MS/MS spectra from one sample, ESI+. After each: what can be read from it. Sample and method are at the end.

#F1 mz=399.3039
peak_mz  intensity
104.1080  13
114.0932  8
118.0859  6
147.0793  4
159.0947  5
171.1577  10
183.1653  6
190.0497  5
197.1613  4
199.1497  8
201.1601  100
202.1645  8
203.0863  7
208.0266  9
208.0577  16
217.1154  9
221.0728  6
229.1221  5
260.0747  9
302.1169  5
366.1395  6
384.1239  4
Fragments with one fitting formula: 118.0859 C5H12NO2+, 104.1080 C5H14NO+. tR 3.0 min.

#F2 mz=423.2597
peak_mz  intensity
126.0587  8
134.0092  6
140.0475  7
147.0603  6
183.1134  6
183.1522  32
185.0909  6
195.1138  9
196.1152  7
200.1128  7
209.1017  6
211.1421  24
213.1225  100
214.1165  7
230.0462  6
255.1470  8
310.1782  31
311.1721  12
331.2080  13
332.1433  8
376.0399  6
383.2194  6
Peaks explained: 311.1721 C14H23N4O4+, 213.1225 C10H17N2O3+. Likely formula C21H34N4O5 ([M+H]+, ion C21H35N4O5+). Confidence 0.81. tR 2.1 min.
Chance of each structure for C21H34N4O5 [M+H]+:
CCC(C)C(N)C(=O)N1CCCC1C(=O)N1CCCC1C(=O)N1CCCC1C(=O)O (in silico): 5%
CC(C)CC(N)C(=O)N1CCCC1C(=O)N1CCCC1C(=O)N1CCCC1C(=O)O (in silico): 4%
CCC(C)C(NC(=O)C1CCCN1)C(=O)N1CCCC1C(=O)N1CCCC1C(=O)O (in silico): 3%
CC(C)CC(NC(=O)C1CCCN1)C(=O)N1CCCC1C(=O)N1CCCC1C(=O)O (in silico): 3%
other: 85%

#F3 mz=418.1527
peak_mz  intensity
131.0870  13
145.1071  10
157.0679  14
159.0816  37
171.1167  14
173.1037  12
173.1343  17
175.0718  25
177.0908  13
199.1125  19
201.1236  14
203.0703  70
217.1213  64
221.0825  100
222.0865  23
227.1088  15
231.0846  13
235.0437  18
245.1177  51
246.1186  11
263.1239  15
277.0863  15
Fragments with one fitting formula: 171.1167 C13H15+. tR 2.3 min.

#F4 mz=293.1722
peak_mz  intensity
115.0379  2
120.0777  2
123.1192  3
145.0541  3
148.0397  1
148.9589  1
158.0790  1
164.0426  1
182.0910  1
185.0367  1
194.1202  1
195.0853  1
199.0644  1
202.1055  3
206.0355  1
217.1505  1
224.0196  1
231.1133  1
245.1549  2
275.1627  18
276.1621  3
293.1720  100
Composition C15H26NaO4+; not identified further. This scan alone may not settle the call. Confidence 0.90. tR 2.8 min.

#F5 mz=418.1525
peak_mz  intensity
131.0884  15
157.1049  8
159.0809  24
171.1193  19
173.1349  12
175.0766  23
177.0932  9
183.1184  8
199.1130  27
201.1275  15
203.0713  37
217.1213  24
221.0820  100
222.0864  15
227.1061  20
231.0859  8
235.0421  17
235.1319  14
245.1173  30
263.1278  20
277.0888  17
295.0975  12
No annotation. tR 2.4 min.

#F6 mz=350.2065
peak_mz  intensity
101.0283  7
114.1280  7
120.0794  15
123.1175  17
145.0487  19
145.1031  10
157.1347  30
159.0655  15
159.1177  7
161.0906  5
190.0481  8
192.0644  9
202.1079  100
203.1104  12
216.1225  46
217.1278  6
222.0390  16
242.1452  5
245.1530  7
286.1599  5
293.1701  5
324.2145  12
Best ion formula, uncertain: C18H28N3O4+. This scan alone may not settle the call. Confidence 0.77. tR 3.1 min.

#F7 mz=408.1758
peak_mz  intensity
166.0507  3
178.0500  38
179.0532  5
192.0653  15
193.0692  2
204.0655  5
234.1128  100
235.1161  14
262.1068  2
Main product ions: 234.1128 C13H16NO3+, 192.0653 C10H10NO3+, 178.0500 C9H8NO3+. Likely formula C19H25N3O7 ([M+H]+, ion C19H26N3O7+). Likely class: Carboxylic acids and derivatives. Confidence 0.84. tR 3.2 min.
Chance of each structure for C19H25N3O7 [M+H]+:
CC(C)CC(C(=O)NC(CCC(N)=O)C(=O)O)N1Cc2c(O)cc(O)cc2C1=O (in silico): 12%
CCC(C)C(C(=O)NC(CCC(N)=O)C(=O)O)N1Cc2c(O)cc(O)cc2C1=O (in silico): 3%
other: 85%

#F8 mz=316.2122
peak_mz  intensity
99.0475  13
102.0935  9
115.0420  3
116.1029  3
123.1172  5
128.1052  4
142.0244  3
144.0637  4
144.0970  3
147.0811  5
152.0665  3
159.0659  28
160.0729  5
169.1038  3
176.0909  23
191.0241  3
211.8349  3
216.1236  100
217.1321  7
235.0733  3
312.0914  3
Tentatively COC(=O)CCC(=O)OCCN1C(C)(C)CC(O)CC1(C)C (C16H29NO5, [M+H]+). This scan alone may not settle the call. Confidence 0.56. tR 1.5 min.
Chance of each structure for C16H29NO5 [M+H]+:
COC(=O)CCC(=O)OCCN1C(C)(C)CC(O)CC1(C)C: 56%
other: 44%

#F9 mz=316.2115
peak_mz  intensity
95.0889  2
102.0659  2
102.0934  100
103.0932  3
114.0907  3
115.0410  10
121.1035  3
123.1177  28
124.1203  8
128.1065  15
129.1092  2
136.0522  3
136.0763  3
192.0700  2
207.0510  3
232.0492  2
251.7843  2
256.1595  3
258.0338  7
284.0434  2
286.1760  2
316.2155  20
Composition C16H30NO5+; not identified further. This scan alone may not settle the call. Much of the strong signal is not assigned to this ion. tR 2.3 min.

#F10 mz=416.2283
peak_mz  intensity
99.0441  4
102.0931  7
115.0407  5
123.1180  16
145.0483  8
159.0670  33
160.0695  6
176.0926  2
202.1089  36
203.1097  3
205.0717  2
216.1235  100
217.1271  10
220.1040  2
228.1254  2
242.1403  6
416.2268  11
Likely formula C20H33NO8 ([M+H]+, ion C20H34NO8+). This scan alone may not settle the call. Confidence 0.85. tR 2.8 min.

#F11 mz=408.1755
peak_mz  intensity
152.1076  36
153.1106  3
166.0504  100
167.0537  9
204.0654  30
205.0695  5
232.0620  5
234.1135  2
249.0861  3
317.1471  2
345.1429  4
Best ion formula, uncertain: C19H26N3O7+. Confidence 0.60. tR 3.1 min.

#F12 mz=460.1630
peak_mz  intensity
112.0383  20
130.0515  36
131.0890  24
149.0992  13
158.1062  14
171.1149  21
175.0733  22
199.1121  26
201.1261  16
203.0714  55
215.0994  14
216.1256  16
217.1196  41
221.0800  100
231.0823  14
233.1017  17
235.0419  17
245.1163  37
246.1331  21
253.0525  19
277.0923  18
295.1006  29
Assigned ions: 295.1006 C15H19O4S+, 245.1163 C15H17O3+, 221.0800 C12H13O4+, 203.0714 C12H11O3+. Best ion formula, uncertain: C20H30NO9S+. Confidence 0.51. tR 2.9 min.

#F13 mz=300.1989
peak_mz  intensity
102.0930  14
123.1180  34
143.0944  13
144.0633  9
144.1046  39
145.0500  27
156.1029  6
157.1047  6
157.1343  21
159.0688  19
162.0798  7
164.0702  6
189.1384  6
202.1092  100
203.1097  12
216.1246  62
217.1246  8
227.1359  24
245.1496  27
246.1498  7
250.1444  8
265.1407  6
Fragments with one fitting formula: 156.1029 C8H14NO2+. tR 2.8 min.

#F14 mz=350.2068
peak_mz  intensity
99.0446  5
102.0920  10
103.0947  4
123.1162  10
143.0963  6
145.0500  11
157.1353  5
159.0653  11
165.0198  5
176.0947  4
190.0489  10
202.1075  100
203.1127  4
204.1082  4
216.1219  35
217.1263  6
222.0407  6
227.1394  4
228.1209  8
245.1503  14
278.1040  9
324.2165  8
Best ion formula, uncertain: C18H28N3O4+. This scan alone may not settle the call. Confidence 0.77. tR 3.1 min.

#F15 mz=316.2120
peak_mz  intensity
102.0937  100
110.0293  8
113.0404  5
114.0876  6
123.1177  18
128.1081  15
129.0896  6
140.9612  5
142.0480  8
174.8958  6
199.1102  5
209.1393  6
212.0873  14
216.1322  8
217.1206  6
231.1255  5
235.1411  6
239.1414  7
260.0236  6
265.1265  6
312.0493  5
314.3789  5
Best ion formula, uncertain: C16H30NO5+. This scan alone may not settle the call. Much of the strong signal is not assigned to this ion. tR 2.2 min.

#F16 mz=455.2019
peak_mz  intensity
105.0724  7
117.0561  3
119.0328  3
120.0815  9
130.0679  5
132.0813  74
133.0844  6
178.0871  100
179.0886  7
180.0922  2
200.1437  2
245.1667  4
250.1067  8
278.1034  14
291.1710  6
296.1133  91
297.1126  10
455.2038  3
Fragments with one fitting formula: 132.0813 C9H10N+, 120.0815 C8H10N+. tR 3.1 min.

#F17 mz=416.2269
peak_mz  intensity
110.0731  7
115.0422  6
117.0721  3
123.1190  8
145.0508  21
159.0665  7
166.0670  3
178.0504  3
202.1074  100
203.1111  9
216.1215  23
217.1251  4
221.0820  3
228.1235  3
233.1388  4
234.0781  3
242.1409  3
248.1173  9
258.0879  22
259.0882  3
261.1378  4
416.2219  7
Likely formula C20H33NO8 ([M+H]+, ion C20H34NO8+). This scan alone may not settle the call. Confidence 0.89. tR 2.9 min.

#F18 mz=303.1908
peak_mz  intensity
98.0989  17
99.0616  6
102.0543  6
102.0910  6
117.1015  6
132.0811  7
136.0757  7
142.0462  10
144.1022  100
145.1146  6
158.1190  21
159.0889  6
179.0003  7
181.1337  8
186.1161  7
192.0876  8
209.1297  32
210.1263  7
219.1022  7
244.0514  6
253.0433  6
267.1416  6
Likely formula C14H26N2O5 ([M+H]+, ion C14H27N2O5+). This scan alone may not settle the call. Confidence 0.75. tR 2.6 min.

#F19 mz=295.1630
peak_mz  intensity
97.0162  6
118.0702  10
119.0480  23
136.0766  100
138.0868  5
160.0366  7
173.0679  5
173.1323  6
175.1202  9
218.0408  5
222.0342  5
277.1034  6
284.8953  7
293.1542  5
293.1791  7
Likely formula C15H22N2O4 ([M+H]+, ion C15H23N2O4+). Likely class: Carboxylic acids and derivatives. This scan alone may not settle the call. Confidence 0.89. tR 2.1 min.

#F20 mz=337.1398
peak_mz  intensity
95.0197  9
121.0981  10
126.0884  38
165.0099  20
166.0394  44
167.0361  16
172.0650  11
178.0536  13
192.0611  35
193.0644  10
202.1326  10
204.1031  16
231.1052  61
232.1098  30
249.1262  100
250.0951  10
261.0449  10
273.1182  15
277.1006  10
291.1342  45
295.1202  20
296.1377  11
Composition C16H21N2O6+; not identified further. This scan alone may not settle the call. Much of the strong signal is not assigned to this ion. tR 2.6 min.

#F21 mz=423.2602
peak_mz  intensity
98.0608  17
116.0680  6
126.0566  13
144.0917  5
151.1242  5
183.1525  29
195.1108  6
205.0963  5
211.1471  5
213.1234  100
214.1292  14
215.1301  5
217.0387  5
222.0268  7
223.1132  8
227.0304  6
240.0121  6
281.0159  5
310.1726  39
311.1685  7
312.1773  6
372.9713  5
Likely formula C21H34N4O5 ([M+H]+, ion C21H35N4O5+). Likely class: Polypeptides. This scan alone may not settle the call. Confidence 0.93. tR 2.1 min.
Chance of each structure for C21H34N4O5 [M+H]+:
CC(C)CC(N)C(=O)N1CCCC1C(=O)N1CCCC1C(=O)N1CCCC1C(=O)O (in silico): 11%
CCC(C)C(N)C(=O)N1CCCC1C(=O)N1CCCC1C(=O)N1CCCC1C(=O)O (in silico): 8%
other: 81%

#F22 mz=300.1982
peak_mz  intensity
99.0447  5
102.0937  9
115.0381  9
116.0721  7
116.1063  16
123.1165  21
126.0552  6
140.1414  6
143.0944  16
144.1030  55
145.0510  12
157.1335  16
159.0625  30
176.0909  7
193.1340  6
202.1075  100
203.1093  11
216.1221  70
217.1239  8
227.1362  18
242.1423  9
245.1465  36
Fragments with one fitting formula: 126.0552 C6H8NO2+, 123.1165 C9H15+, 99.0447 C5H7O2+. tR 2.8 min.

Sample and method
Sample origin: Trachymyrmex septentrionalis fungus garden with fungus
Instrument: maXis
Method: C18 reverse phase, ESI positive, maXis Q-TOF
Material: fungus garden
Strain: JKS1884
Extract: dichloromethane-methanol 2:1
Study: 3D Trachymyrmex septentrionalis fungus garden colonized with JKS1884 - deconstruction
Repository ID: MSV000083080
